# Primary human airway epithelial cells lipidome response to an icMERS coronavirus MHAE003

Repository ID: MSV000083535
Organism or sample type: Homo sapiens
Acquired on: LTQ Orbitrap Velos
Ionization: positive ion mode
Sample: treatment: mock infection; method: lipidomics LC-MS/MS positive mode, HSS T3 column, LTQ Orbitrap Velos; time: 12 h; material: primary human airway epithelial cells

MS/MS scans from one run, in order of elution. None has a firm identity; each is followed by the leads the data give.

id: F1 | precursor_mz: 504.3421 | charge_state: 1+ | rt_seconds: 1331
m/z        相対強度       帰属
104.1071   37.4       C5H14NO+
445.2686   100.0      C21H43NaO6P+ loss of C3H9N
504.3414   11.5       precursor
Result: C24H52NNaO6P+; most likely C24H52NO6P as [M+Na]+. No structure assigned. Confidence 0.99.

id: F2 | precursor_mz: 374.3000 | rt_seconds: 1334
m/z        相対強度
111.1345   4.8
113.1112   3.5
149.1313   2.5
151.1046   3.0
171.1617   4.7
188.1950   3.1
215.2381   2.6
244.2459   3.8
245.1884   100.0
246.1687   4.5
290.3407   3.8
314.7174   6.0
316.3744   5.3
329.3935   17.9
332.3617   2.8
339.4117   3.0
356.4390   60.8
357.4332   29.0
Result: Ion formula probably C22H41NNaO2+. This ion alone may not settle the call.

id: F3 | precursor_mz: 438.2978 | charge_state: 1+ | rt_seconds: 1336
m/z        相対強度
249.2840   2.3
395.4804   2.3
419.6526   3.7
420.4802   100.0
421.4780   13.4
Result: The ion is C21H45NO6P+. A better scan would help confirm this. Some main peaks are unassigned, so the spectrum may be mixed.

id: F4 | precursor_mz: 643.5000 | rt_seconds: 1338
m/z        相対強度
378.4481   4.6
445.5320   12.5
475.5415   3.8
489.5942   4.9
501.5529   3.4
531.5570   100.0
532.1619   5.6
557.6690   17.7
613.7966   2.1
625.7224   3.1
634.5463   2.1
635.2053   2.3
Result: Reads as inorganic or metal-containing ion. A better scan would help confirm this. Confidence 0.78.

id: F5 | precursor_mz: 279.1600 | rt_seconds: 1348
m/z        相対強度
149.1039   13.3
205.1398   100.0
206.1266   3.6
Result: The ion is C16H23O4+. A better scan would help confirm this. Some main peaks are unassigned, so the spectrum may be mixed.

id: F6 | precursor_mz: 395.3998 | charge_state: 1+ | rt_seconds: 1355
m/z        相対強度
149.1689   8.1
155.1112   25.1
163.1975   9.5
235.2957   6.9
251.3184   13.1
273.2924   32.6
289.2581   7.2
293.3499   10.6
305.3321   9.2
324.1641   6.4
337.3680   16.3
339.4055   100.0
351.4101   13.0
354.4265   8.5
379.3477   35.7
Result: The ion is C25H51N2O+. A better scan would help confirm this. Some main peaks are unassigned, so the spectrum may be mixed.

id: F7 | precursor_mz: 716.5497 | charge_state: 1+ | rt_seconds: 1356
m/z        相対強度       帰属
97.1013    6.4        C7H13+
99.1170    2.0
111.1169   4.2        C8H15+
117.0911   13.3       C6H13O2+
131.0703   5.1        C6H11O3+
133.0860   100.0      C6H13O3+
135.1014   2.0
140.1435   2.5
175.0963   2.8
177.1121   27.5       C8H17O4+
184.0734   7.0
221.1381   2.5
283.2638   2.6
285.2790   2.8
Result: Tentatively CCCCCCCCCCCCCCOCCOCCOCCOCCOCCOCCOCCOCCOCCOCCOCCO or a related isomer (C36H74O12, [M+NH4]+). Confidence 0.52.
Structure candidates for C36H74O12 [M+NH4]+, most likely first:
  CCCCCCCCCCCCCCOCCOCCOCCOCCOCCOCCOCCOCCOCCOCCOCCO (0.52)
  other (0.48)

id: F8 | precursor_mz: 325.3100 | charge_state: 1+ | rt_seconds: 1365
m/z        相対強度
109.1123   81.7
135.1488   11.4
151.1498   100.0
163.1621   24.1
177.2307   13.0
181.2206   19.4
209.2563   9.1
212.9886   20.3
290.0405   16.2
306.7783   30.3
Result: Ion formula probably C21H41O2+. Some main peaks are unassigned, so the spectrum may be mixed.
